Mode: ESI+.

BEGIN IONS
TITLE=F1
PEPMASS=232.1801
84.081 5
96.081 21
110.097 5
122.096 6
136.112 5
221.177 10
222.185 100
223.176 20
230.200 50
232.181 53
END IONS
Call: By mass alone: 122.096 C8H12N+, 96.081 C6H10N+. Eluted at 4.1 min.

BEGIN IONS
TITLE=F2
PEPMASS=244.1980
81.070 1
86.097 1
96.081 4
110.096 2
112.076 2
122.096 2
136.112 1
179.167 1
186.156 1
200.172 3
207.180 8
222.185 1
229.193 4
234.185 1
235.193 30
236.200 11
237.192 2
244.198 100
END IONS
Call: Not annotated. Eluted at 4.1 min.

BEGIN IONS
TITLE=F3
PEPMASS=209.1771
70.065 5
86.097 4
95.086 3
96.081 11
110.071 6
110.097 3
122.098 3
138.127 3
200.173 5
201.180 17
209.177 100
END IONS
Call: By mass alone: 110.097 C7H12N+, 96.081 C6H10N+, 86.097 C5H12N+, 70.065 C4H8N+. Eluted at 4.1 min.

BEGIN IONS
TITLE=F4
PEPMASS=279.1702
86.097 100 C5H12N+
87.100 5
120.081 19 C8H10N+
129.101 5 C6H13N2O+
166.086 14 C9H12NO2+
279.171 26 C15H23N2O3+ precursor
END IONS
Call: [M+H]+ of C15H22N2O3; probably H-Leu-Phe-OH, CC(C)CC(N)C(=O)NC(Cc1ccccc1)C(=O)O or a near isomer. Likely class: Carboxylic acids and derivatives. Confidence 0.74. Eluted at 4.1 min.
Chance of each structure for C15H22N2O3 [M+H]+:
H-Leu-Phe-OH, CC(C)CC(N)C(=O)NC(Cc1ccccc1)C(=O)O (0.44)
H-Ile-Phe, CCC(C)C(N)C(=O)NC(Cc1ccccc1)C(=O)O (0.06)
something else (0.50)

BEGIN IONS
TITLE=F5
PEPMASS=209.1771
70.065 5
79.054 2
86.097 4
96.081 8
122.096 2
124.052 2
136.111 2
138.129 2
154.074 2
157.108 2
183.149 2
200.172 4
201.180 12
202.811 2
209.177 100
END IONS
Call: By mass alone: 138.129 C9H16N+, 122.096 C8H12N+, 96.081 C6H10N+, 86.097 C5H12N+, 70.065 C4H8N+. Eluted at 4.1 min.

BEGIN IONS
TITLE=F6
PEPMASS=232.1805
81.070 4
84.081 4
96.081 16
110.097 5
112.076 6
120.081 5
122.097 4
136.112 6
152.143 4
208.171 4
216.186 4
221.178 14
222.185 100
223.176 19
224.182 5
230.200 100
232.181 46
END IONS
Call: By mass alone: 136.112 C9H14N+, 110.097 C7H12N+, 96.081 C6H10N+. Eluted at 4.2 min.

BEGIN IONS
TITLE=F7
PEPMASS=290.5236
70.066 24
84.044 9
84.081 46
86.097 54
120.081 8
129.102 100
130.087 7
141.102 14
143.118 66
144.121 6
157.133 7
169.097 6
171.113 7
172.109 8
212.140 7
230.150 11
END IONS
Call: By mass alone: 86.097 C5H12N+, 84.081 C5H10N+, 84.044 C4H6NO+, 70.066 C4H8N+. Eluted at 4.2 min.

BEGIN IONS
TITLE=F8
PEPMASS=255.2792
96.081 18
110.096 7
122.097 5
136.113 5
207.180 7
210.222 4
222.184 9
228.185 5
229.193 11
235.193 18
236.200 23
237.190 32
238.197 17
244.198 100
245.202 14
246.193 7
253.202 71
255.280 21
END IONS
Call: Unassigned. Eluted at 4.3 min.

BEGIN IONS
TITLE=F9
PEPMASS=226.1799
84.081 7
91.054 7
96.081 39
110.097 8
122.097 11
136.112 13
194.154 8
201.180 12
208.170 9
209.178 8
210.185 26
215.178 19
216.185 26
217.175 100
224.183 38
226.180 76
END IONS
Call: Best ion formula, uncertain: C13H24NO2+. Some main peaks are unassigned, so the spectrum may be mixed. Eluted at 4.3 min.

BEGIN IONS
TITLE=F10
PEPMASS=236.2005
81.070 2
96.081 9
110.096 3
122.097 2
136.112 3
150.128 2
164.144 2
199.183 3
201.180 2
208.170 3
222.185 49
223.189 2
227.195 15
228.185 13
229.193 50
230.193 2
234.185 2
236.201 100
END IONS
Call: Best ion formula, uncertain: C15H26NO+. Eluted at 4.3 min.

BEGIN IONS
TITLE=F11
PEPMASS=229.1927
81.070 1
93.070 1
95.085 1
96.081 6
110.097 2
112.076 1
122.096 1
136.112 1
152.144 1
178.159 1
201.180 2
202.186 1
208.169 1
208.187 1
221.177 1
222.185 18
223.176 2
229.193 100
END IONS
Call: By mass alone: 152.144 C10H18N+, 110.097 C7H12N+, 96.081 C6H10N+, 95.085 C7H11+, 93.070 C7H9+, 81.070 C6H9+. Eluted at 4.3 min.

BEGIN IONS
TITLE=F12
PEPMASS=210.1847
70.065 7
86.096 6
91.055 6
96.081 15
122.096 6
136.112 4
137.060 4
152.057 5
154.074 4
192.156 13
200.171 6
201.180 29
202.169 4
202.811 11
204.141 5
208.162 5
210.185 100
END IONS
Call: Best ion formula, uncertain: C13H24NO+. A better scan would help confirm this. Eluted at 4.3 min.

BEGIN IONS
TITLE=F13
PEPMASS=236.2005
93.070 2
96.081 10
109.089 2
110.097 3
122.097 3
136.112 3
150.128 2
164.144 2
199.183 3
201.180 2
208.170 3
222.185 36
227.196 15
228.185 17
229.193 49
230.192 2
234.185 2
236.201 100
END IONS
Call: Best ion formula, uncertain: C15H26NO+. Eluted at 4.3 min.

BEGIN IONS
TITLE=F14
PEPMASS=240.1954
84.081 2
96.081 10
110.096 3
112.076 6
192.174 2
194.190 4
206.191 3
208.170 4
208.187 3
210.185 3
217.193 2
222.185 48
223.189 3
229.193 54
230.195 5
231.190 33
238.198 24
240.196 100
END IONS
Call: Best ion formula, uncertain: C14H26NO2+. Eluted at 4.3 min.

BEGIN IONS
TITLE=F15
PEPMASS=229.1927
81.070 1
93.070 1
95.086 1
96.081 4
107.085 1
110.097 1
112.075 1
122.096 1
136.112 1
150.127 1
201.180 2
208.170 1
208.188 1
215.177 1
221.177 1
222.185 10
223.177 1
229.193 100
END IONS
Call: By mass alone: 110.097 C7H12N+, 107.085 C8H11+, 96.081 C6H10N+, 95.086 C7H11+, 93.070 C7H9+, 81.070 C6H9+. Eluted at 4.3 min.

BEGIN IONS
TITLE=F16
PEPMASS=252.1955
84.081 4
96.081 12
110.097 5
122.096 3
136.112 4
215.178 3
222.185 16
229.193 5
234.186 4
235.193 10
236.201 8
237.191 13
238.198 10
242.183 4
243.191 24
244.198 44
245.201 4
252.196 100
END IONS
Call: Best ion formula, uncertain: C15H26NO2+. Eluted at 4.3 min.

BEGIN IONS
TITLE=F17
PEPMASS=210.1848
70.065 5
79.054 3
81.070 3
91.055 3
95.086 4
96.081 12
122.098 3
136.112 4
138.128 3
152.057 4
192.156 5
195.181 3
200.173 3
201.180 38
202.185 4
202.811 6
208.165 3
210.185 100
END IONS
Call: Best ion formula, uncertain: C13H24NO+. A better scan would help confirm this. Eluted at 4.3 min.

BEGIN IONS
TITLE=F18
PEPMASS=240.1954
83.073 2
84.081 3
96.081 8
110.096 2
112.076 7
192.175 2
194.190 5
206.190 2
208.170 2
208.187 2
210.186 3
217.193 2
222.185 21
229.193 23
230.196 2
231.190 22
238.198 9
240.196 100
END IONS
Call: Best ion formula, uncertain: C14H26NO2+. Eluted at 4.3 min.

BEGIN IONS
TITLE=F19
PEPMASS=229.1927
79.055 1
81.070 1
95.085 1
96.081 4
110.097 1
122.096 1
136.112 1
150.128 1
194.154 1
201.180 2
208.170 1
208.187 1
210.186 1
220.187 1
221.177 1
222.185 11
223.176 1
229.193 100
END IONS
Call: By mass alone: 110.097 C7H12N+, 96.081 C6H10N+, 95.085 C7H11+, 81.070 C6H9+, 79.055 C6H7+. Eluted at 4.3 min.

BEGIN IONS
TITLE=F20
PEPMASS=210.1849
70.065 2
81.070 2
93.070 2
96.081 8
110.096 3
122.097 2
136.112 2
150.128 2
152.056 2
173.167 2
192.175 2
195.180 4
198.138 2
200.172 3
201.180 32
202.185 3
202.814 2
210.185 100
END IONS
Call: Best ion formula, uncertain: C13H24NO+. A better scan would help confirm this. Eluted at 4.3 min.

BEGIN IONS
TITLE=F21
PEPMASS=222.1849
81.070 2 C6H9+
91.054 2 C7H7+
93.070 2 C7H9+
95.085 1 C7H11+
96.081 8 C6H10N+
110.097 2 C7H12N+
122.097 2 C8H12N+
136.112 2 C9H14N+
166.160 1 C11H20N+
192.175 1 C13H22N+
201.180 2
202.815 2
208.158 4
209.178 3
215.177 6
216.185 4
220.169 5
222.185 100 C14H24NO+ precursor
END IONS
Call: Best ion formula, uncertain: C14H24NO+. Confidence 0.66. Eluted at 4.4 min.

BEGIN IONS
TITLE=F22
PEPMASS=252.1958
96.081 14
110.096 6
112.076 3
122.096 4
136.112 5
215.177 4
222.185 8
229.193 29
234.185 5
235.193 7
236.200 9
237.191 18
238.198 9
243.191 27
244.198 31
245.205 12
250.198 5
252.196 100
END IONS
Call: Best ion formula, uncertain: C15H26NO2+. Eluted at 4.4 min.

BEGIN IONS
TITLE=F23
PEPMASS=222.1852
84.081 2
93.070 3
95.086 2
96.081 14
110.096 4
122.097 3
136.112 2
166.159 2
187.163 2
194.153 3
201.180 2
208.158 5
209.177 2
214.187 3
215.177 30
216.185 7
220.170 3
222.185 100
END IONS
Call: Best ion formula, uncertain: C14H24NO+. Eluted at 4.4 min.

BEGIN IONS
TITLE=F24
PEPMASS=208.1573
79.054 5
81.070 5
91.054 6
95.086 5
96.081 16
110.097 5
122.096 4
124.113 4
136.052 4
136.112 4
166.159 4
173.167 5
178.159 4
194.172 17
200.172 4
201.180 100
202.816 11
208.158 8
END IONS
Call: No annotation. Eluted at 4.4 min.

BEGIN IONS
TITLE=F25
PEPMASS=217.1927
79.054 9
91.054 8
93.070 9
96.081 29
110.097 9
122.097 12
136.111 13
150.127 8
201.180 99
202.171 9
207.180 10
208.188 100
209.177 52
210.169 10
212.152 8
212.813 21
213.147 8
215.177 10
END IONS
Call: Unassigned. Eluted at 4.4 min.

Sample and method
Organism: Xestospongia (sponge)
This injection: material: frozen sponge tissue; setting: Solomon Islands; extract: dichloromethane-methanol (1:1); method: C18 reversed phase, positive ESI, Bruker ImpactII Qq-TOF
Dataset: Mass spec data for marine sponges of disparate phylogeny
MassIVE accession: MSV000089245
